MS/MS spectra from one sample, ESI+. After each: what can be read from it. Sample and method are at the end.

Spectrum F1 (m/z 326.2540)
115.0755 5 C6H11O2+
117.0911 100 C6H13O2+
118.0944 2
158.1177 2
175.1329 32 C9H19O3+
180.0478 5
193.1435 7 C9H21O4+
208.0162 3
233.1749 6 C12H25O4+ loss of C3H11NO2
251.1854 4 C12H27O5+ loss of C3H9NO
309.2273 28 C15H33O6+ loss of NH3
310.2307 3
-> [M+NH4]+ of C15H32O6; a weak lead is PPG (5), CC(O)COC(C)COC(C)COC(C)COC(C)CO or something close to it. Class: Organooxygen compounds. Estimated probability 0.56. Retention 209 s.
Chance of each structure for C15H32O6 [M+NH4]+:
- PPG (5), CC(O)COC(C)COC(C)COC(C)COC(C)CO (33%)
- OCCCOCCCOCCCOCCCOCCCO (22%)
- CC(O)COCC(C)OCC(C)OCC(C)OCC(C)O (in silico) (6%)
- CC(O)COC(C)COCC(C)OCC(C)OCC(C)O (4%)
- CC(O)COCC(C)OC(C)COCC(C)OC(C)CO (3%)
- something else (32%)

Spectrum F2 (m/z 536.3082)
100.0393 2
102.0914 3
154.0862 3
165.1023 5 C9H13N2O+
201.1234 100 C9H17N2O3+
202.1268 5
218.1500 35 C9H20N3O3+
220.1333 4 C13H18NO2+
283.1289 6 C13H19N2O5+
300.1554 5 C13H22N3O5+
319.1653 55 C17H23N2O4+
320.1691 5
490.1880 2
-> Ion formula probably C26H42N5O7+. This ion alone may not settle the call. Estimated probability 0.64. Retention 210 s.

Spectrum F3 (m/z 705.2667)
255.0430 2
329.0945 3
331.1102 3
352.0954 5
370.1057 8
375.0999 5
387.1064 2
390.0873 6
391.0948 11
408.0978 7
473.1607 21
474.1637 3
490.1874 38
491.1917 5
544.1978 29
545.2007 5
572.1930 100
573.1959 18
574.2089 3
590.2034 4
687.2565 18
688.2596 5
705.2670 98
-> Neutral losses: H2O to 687.2565. Candidate ion formulas, none certain: C37H41N2O12+ (100% of fragment height). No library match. Retention 211 s.

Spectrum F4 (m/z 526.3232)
126.0913 4 C7H12NO+
143.1179 3
161.1285 4 C7H17N2O2+
165.1024 3
166.0863 100 C9H12NO2+
167.0896 5
201.1233 5 C9H17N2O3+
243.1340 10 C11H19N2O4+
283.1289 51 C13H19N2O5+
284.1323 4
443.2501 13 C20H35N4O7+ loss of C5H9N
-> C25H44N5O7+; most likely C25H43N5O7 as [M+H]+. No structure assigned. Estimated probability 0.72. Retention 212 s.

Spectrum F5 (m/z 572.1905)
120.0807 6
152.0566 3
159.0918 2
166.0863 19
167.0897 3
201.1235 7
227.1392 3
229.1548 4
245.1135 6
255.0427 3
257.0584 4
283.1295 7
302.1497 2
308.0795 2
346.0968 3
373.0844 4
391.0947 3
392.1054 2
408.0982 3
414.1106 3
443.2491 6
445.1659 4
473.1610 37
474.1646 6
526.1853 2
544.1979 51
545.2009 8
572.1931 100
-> Candidate ion formulas, none certain: C24H34N3O11S+ (90% of fragment height). The first would be C24H33N3O11S as [M+H]+. Under C24H34N3O11S+: main product ions: 544.1979 C23H34N3O10S+, 526.1853 C23H32N3O9S+, 392.1054 C21H18N3O3S+, 391.0947 C18H19N2O6S+, 346.0968 C14H20NO7S+, 308.0795 C11H18NO7S+, 302.1497 C16H20N3O3+, 283.1295 C13H19N2O5+, 245.1135 C10H17N2O5+, 229.1548 C11H21N2O3+, 227.1392 C11H19N2O3+, 201.1235 C9H17N2O3+, 166.0863 C9H12NO2+, 159.0918 C10H11N2+, 120.0807 C8H10N+. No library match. Retention 213 s.

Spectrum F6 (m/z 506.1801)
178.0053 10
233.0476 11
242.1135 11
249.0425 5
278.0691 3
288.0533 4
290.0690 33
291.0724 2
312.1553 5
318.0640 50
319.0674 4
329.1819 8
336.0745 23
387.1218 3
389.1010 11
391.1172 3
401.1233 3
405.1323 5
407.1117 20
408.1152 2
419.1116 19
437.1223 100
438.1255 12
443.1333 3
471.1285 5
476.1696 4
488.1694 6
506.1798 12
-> Candidate ion formulas, none certain: C20H32N3O10S+ (95% of fragment height). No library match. Retention 214 s.

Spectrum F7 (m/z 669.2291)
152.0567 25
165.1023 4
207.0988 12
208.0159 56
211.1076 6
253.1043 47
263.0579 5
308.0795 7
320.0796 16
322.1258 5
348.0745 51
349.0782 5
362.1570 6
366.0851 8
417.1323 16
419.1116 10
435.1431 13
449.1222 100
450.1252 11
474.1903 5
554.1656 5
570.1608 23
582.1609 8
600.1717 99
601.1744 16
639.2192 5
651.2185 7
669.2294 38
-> No formula scored well. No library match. Retention 215 s.

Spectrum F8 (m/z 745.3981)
102.0548 6 C4H8NO2+
132.1020 4 C6H14NO2+
197.1284 4 C10H17N2O2+
199.1805 12 C11H23N2O+
215.1391 20 C10H19N2O3+
227.1755 16 C12H23N2O2+
231.0976 11 C9H15N2O5+
241.0819 19 C10H13N2O5+
243.1340 90 C11H19N2O4+
244.1377 6
259.0925 100 C10H15N2O6+
260.0962 5
261.1446 10
326.1710 28 C15H24N3O5+
338.2076 4
354.1660 50 C16H24N3O6+
355.1695 4
356.2180 13 C17H30N3O5+
370.1246 4
372.1766 71
373.1800 9
374.2286 7 C17H32N3O6+
388.1350 6
439.2550 7
457.2657 5
467.2501 8
485.2610 8
501.2192 11 C21H33N4O10+
-> C33H57N6O13+; most likely C33H56N6O13 as [M+H]+. No structure assigned. Estimated probability 0.81. Retention 217 s.
Chance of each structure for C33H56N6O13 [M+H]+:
- CCC(C)C(NC(=O)C(CC(C)C)NC(=O)C(CCC(=O)O)NC(=O)C(CC(C)C)NC(=O)C(CCC(=O)O)NC(=O)C(N)CCC(=O)O)C(=O)O (in silico) (5%)
- Des(diserylglycyl)ferrirhodin, CC(=CC(=O)N(O)CCCC(N)C(O)=NC(CCCN(O)C(=O)C=C(C)CCO)C(O)=NC(CCCN(O)C(=O)C=C(C)CCO)C(=O)O)CCO (5%)
- CC(C)CC(N)C(=O)NC(CCC(=O)O)C(=O)NC(CCC(=O)O)C(=O)NC(CCC(=O)O)C(=O)NC(CC(C)C)C(=O)NC(CC(C)C)C(=O)O (4%)
- CCC(C)C(NC(=O)C(N)CC(C)C)C(=O)NC(C(=O)NC(CCC(=O)O)C(=O)NC(CCC(=O)O)C(=O)NC(CCC(=O)O)C(=O)O)C(C)CC (in silico) (3%)
- something else (83%)

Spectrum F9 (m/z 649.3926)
114.0914 5 C6H12NO+
129.1022 5 C6H13N2O+
131.1179 7 C6H15N2O+
133.0859 10
147.1126 4
168.1016 4
185.1284 20 C9H17N2O2+
201.1233 54 C9H17N2O3+
204.1383 8 C13H18NO+
213.1233 15 C10H17N2O3+
217.0823 4
229.1182 3
267.1338 5 C13H19N2O4+
283.1285 4 C13H19N2O5+
303.1703 100 C17H23N2O3+
304.1736 10
319.1653 15
331.2339 43 C15H31N4O4+
332.2378 5
347.2291 23 C15H31N4O5+
359.0582 9
385.2444 13 C18H33N4O5+
453.1162 5
454.1205 6
455.1142 7
503.2861 3
580.1517 6
581.1479 6
-> C32H53N6O8+; most likely C32H52N6O8 as [M+H]+. No structure assigned. Estimated probability 0.72. Retention 219 s.

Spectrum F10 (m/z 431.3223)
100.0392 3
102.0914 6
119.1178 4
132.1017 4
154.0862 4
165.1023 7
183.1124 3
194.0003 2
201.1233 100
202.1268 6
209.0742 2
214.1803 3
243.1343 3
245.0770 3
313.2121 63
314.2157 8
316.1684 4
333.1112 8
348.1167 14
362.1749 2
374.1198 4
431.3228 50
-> Small ions: 165.1023 C9H13N2O+, 102.0914 C5H12NO+. Candidate ion formulas, none certain: C21H43N4O5+ (64% of fragment height). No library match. Retention 222 s.

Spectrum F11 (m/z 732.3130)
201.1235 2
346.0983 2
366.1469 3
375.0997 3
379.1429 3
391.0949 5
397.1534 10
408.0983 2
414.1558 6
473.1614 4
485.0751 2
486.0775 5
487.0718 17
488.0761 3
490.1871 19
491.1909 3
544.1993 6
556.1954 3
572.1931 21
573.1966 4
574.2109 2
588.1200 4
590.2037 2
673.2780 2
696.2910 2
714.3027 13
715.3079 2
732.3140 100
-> Neutral losses: H2O to 714.3027. No formula scored well. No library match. Retention 223 s.

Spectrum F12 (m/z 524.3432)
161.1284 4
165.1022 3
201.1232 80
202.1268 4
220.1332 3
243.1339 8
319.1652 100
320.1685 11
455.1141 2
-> No formula scored well. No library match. Retention 223 s.

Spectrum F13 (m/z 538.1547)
102.0549 9
115.0390 8 C5H7O3+
132.1019 20
158.1176 12 C8H16NO2+
197.1284 9
201.1233 46
210.0129 10
221.0808 8 C12H13O4+
223.0602 11 C11H11O5+
237.0757 17 C12H13O5+
239.0550 100 C11H11O6+
239.0912 22 C12H15O5+
240.0629 56 C11H12O6+•
241.0707 47 C11H13O6+
243.1339 24
265.0706 22 C13H13O6+
283.0811 23 C13H15O7+
305.1020 9 C16H17O6+
319.1652 25
320.1691 8
450.1246 7 C17H24NO13+ loss of C7H4
451.1194 21
457.1127 17 C23H21O10+ loss of CH7NO3
459.1282 15 C23H23O10+ loss of CH5NO3
477.1389 13 C23H25O11+ loss of CH3NO2
503.1183 75 C24H23O12+ loss of H2O + NH3
504.1221 12
521.1288 34 C24H25O13+ loss of NH3
-> C24H28NO13+; most likely C24H24O13 as [M+NH4]+. No structure assigned. Estimated probability 0.83. Retention 225 s.

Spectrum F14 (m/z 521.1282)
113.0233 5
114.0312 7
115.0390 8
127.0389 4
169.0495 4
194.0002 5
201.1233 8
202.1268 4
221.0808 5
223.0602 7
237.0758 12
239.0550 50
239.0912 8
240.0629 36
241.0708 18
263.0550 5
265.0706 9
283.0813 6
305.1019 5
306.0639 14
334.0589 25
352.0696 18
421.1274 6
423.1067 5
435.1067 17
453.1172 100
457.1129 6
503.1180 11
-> C24H25O13+; most likely C24H24O13 as [M+H]+. No structure assigned. Retention 226 s.

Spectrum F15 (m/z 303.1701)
100.0393 5 C4H6NO2+
168.1019 13 C9H14NO2+
185.1284 100 C9H17N2O2+
186.1318 4
303.1702 32 precursor
-> C17H23N2O3+; most likely C17H22N2O3 as [M+H]+. No structure assigned. Class: Benzene and substituted derivatives. Estimated probability 0.86. Retention 227 s.
Chance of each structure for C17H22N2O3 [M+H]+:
- O=C(Cc1ccccc1)NCCCCCN1C(=O)CCC1=O (in silico) (23%)
- something else (77%)

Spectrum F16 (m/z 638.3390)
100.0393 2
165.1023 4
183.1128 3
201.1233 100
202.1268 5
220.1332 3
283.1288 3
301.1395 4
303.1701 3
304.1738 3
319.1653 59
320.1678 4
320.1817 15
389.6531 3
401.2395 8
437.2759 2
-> No formula scored well. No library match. Retention 228 s.

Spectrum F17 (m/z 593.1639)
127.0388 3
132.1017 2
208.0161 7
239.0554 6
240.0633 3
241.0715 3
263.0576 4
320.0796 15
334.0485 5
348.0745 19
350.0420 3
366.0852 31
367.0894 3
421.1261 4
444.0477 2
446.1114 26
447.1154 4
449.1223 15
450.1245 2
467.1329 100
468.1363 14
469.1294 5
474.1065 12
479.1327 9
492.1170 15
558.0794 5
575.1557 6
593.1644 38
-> Candidate ion formulas, none certain: C23H33N2O14S+ (97% of fragment height). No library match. Retention 229 s.

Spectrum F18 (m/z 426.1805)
129.0546 2
196.0651 39 C7H10N5S+
262.1121 12
280.1226 100 C12H18N5OS+
281.1262 6
426.1803 2 precursor
-> C18H28N5O5S+; most likely C18H27N5O5S as [M+H]+. No structure assigned. Estimated probability 0.83. Retention 231 s.

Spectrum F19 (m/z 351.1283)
109.0285 4
111.0441 53 C6H7O2+
112.0475 2
127.0390 32 C6H7O3+
129.0546 39 C6H9O3+
145.0495 4
171.0652 100 C8H11O4+
172.0685 5
189.0757 5 C8H13O5+
201.1233 10
233.1496 6
319.1655 2
-> C14H23O10+; most likely C14H22O10 as [M+H]+. No structure assigned. Estimated probability 0.75. Retention 232 s.

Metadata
Organism: Streptomyces sp.
Mass spectrometer: Q Exactive
Study design: Culture extracts of about 100 Streptomyces strains grown on ISP-2 agar medium were profiled by untargeted LC-MS/MS to expand public MS/MS data on actinomycete natural products. The design is a survey of many strains, with no treatment comparison.
Medium: ISP-2 agar
Material: culture extract
Time: 14 days
Extract: methanol
Method: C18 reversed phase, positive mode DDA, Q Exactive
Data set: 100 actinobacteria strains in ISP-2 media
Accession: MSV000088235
